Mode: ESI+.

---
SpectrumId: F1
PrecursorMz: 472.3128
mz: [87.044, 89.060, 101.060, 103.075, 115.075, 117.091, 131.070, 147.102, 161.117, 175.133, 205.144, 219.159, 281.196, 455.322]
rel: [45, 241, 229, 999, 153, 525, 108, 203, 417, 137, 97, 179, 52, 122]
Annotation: Fragments with one fitting formula: 161.117 C8H17O3+, 117.091 C6H13O2+, 103.075 C5H11O2+. Retention 6.4 min.

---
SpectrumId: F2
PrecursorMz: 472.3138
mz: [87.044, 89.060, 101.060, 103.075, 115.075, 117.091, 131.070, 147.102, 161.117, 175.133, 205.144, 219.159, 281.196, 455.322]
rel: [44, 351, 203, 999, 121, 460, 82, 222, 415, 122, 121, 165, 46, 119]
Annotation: Fragments with one fitting formula: 161.117 C8H17O3+, 117.091 C6H13O2+, 103.075 C5H11O2+. Retention 6.4 min.

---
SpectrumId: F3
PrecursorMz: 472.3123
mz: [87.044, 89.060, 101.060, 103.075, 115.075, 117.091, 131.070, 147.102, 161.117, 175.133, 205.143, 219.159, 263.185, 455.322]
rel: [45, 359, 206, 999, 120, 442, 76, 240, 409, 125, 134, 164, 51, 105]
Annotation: Tentative formulas, best first: C21H46NO10+ (96% of fragment height). Fragments with one fitting formula: 161.117 C8H17O3+, 117.091 C6H13O2+, 103.075 C5H11O2+. Retention 6.5 min.

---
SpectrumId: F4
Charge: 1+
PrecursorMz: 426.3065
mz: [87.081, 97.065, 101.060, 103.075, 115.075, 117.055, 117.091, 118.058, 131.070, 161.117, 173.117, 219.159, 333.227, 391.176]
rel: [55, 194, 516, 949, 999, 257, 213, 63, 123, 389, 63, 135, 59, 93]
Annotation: Likely formula C20H40O8 ([M+NH4]+, ion C20H44NO8+). Retention 6.6 min.

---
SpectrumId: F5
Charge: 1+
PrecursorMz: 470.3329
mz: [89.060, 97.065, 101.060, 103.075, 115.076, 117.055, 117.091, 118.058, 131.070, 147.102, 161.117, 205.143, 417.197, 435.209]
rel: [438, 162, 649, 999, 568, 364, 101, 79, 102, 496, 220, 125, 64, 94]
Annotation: Tentative formulas, best first: C22H48NO9+ (85% of fragment height). Fragments with one fitting formula: 115.076 C6H11O2+, 103.075 C5H11O2+, 101.060 C5H9O2+. Retention 6.7 min.

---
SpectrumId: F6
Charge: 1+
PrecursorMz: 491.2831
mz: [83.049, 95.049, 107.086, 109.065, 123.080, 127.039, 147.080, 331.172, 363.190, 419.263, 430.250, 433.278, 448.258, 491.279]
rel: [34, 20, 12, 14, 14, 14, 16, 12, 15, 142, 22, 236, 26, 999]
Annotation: Fragments with one fitting formula: 127.039 C6H7O3+, 95.049 C6H7O+, 83.049 C5H7O+. Retention 6.9 min.

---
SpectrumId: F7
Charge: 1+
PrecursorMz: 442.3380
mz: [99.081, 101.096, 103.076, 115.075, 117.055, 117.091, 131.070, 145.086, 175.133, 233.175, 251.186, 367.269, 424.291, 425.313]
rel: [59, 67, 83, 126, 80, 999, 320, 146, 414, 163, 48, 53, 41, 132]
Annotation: Likely PPG (7), CC(O)COC(C)COC(C)COC(C)COC(C)COC(C)COC(C)CO (C21H44O8, [M+NH4]+). Retention 6.9 min.
Candidates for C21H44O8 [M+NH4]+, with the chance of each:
PPG (7), CC(O)COC(C)COC(C)COC(C)COC(C)COC(C)COC(C)CO 0.72
CC(O)COCC(C)OCC(C)OCC(C)OCC(C)OCC(C)OCC(C)O 0.04
other 0.24

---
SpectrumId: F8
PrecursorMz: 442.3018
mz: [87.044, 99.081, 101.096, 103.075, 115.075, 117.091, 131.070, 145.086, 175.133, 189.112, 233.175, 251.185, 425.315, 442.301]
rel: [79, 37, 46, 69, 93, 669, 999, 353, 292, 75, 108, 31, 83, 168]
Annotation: Likely formula C20H40O9 ([M+NH4]+, ion C20H44NO9+). A better scan would help confirm this. Retention 6.9 min.

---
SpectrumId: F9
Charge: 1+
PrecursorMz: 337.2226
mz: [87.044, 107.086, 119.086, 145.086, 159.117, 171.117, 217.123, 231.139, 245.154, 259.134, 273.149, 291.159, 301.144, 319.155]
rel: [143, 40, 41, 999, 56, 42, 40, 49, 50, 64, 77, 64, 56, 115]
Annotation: Ion formula probably C16H33O7+. Another ion of the same compound would help confirm this. Retention 6.9 min.

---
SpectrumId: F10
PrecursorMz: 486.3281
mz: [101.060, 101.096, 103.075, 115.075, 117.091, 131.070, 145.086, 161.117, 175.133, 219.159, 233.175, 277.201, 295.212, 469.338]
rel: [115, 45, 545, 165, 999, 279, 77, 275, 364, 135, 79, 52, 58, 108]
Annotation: Likely formula C22H44O10 ([M+NH4]+, ion C22H48NO10+). Retention 7.0 min.

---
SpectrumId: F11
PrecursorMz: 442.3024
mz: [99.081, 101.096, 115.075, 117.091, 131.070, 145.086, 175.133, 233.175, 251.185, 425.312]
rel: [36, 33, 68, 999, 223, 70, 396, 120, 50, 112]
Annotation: Fragments with one fitting formula: 145.086 C7H13O3+, 131.070 C6H11O3+, 117.091 C6H13O2+. Retention 7.0 min.

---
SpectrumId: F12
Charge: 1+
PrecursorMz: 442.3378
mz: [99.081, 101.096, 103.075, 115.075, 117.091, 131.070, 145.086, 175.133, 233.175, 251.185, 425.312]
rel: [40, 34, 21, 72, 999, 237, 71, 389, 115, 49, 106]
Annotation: Likely PPG (7), CC(O)COC(C)COC(C)COC(C)COC(C)COC(C)COC(C)CO (C21H44O8, [M+NH4]+). Retention 7.0 min.
Candidates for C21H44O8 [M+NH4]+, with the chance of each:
PPG (7), CC(O)COC(C)COC(C)COC(C)COC(C)COC(C)COC(C)CO 0.75
CC(O)COCC(C)OCC(C)OCC(C)OCC(C)OCC(C)OCC(C)O 0.04
other 0.21

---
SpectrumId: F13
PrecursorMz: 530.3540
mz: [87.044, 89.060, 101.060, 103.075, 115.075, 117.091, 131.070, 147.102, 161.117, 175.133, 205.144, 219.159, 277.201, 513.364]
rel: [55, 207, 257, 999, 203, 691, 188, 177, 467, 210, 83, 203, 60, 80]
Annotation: Tentative formulas, best first: C24H52NO11+ (96% of fragment height). Fragments with one fitting formula: 161.117 C8H17O3+, 117.091 C6H13O2+, 103.075 C5H11O2+. Retention 7.1 min.

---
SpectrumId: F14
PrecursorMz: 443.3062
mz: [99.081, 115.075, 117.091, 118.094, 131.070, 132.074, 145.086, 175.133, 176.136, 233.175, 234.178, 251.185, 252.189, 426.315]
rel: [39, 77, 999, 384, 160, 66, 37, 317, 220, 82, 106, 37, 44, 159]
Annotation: Fragments with one fitting formula: 131.070 C6H11O3+, 117.091 C6H13O2+, 115.075 C6H11O2+. Retention 7.1 min.

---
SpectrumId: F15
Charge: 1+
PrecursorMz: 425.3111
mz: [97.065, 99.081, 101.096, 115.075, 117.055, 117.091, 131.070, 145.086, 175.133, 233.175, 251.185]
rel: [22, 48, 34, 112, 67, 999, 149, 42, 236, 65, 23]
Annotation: Tentatively PPG (7), CC(O)COC(C)COC(C)COC(C)COC(C)COC(C)COC(C)CO (C21H44O8, [M+H]+). Retention 7.1 min.
Candidates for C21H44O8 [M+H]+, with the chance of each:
PPG (7), CC(O)COC(C)COC(C)COC(C)COC(C)COC(C)COC(C)CO 0.67
CC(O)COCC(C)OCC(C)OCC(C)OCC(C)OCC(C)OCC(C)O 0.07
OCCCOCCCOCCCOCCCOCCCOCCCOCCCO 0.06
other 0.20

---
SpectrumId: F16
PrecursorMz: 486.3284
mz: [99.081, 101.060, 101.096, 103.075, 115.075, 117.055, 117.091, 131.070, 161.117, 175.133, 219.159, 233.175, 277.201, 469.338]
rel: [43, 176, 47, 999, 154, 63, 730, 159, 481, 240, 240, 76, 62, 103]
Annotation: Likely formula C22H44O10 ([M+NH4]+, ion C22H48NO10+). Retention 7.1 min.

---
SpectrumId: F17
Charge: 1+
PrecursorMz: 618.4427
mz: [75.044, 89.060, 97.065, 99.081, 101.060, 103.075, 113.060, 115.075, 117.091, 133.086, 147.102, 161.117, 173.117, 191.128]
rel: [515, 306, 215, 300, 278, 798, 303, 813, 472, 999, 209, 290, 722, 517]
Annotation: Ion formula probably C29H64NO12+. Retention 7.1 min.

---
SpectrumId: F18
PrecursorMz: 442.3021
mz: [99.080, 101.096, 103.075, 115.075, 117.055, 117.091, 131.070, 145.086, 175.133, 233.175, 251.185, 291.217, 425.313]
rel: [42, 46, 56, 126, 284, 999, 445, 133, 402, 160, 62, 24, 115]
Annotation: Likely formula C20H40O9 ([M+NH4]+, ion C20H44NO9+). A better scan would help confirm this. Retention 7.1 min.

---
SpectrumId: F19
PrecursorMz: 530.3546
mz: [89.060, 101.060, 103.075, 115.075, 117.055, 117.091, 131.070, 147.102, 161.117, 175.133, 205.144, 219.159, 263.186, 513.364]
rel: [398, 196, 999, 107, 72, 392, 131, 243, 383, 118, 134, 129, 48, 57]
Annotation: Fragments with one fitting formula: 117.091 C6H13O2+, 103.075 C5H11O2+, 89.060 C4H9O2+. Retention 7.2 min.

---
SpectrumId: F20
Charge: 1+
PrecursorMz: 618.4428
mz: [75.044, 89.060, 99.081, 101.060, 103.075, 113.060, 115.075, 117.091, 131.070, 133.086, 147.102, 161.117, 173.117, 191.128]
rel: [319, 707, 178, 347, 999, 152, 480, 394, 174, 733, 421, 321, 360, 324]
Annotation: Likely formula C29H60O12 ([M+NH4]+, ion C29H64NO12+). Class: Organooxygen compounds. Retention 7.2 min.

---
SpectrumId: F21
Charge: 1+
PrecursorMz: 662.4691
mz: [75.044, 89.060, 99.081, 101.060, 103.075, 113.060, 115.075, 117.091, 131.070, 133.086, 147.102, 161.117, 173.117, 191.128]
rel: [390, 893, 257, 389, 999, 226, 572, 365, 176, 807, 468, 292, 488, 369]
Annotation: Likely formula C31H64O13 ([M+NH4]+, ion C31H68NO13+). Retention 7.3 min.

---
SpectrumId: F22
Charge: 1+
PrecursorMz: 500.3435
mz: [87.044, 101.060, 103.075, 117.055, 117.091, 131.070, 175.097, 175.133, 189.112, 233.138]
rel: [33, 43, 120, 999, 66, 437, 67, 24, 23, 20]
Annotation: Likely formula C23H46O10 ([M+NH4]+, ion C23H50NO10+). Retention 7.3 min.
Candidates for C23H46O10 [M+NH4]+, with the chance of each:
CC(O)COC(C)COC(C)COC(C)COC(C)COC(C)COC(C)COCC(=O)O (in silico) 0.12
CC(CO)OCC(C)OCC(C)OCC(C)OCC(C)OCC(C)OCC(C)OCC(=O)O (in silico) 0.04
CC(O)COC(C)COC(C)COC(C)COC(C)COC(C)COC(C)COC(=O)CO (in silico) 0.03
other 0.81

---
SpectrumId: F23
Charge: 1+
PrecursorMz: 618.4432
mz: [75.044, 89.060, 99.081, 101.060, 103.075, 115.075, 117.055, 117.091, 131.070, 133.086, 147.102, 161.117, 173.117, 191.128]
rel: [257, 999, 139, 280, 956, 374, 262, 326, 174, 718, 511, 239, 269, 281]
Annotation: Likely formula C29H60O12 ([M+NH4]+, ion C29H64NO12+). Retention 7.3 min.

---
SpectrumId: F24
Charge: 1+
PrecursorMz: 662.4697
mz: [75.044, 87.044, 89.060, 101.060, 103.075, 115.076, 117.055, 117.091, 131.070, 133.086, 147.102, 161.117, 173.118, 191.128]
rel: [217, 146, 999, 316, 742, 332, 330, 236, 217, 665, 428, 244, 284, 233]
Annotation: Likely formula C31H64O13 ([M+NH4]+, ion C31H68NO13+). Class: Organooxygen compounds. Retention 7.4 min.

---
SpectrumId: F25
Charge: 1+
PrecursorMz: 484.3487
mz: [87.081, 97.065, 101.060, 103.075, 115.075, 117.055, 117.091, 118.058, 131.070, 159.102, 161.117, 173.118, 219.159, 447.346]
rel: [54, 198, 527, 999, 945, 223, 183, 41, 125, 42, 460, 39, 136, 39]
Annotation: Likely formula C23H46O9 ([M+NH4]+, ion C23H50NO9+). Retention 7.4 min.

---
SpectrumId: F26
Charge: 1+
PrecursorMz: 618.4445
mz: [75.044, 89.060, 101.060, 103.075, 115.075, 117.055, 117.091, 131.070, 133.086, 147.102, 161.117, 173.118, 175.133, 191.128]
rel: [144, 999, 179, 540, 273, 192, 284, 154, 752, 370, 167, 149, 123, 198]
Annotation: Likely formula C29H60O12 ([M+NH4]+, ion C29H64NO12+). Class: Organooxygen compounds. Retention 7.4 min.

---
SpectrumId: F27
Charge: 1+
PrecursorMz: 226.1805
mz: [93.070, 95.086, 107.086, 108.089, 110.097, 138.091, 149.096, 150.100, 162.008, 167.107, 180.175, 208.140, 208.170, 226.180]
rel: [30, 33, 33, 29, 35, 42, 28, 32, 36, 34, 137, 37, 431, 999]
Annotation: Likely formula C13H23NO2 ([M+H]+, ion C13H24NO2+). Retention 7.5 min.

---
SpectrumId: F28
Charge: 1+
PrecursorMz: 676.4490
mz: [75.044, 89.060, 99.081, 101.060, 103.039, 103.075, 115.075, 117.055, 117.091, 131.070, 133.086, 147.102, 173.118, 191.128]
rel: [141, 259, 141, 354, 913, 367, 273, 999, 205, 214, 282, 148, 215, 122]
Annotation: Fragments with one fitting formula: 117.055 C5H9O3+, 103.075 C5H11O2+, 103.039 C4H7O3+. Retention 7.5 min.

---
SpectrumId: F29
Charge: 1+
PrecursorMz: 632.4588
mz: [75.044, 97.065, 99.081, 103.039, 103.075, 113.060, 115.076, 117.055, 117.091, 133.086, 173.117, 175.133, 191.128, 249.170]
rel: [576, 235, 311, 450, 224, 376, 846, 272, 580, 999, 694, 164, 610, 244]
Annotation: [M+NH4]+ of C30H62O12; a weak lead is CC(O)COC(C)COC(C)COC(COCC(C)OCC(C)OC(C)CO)COCC(C)OCC(C)OC(C)CO or something close to it. Retention 7.6 min.

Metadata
Source given for the study: environmental samples
Acquired on: Q Exactive
Setting: dark incubation experiment
Material: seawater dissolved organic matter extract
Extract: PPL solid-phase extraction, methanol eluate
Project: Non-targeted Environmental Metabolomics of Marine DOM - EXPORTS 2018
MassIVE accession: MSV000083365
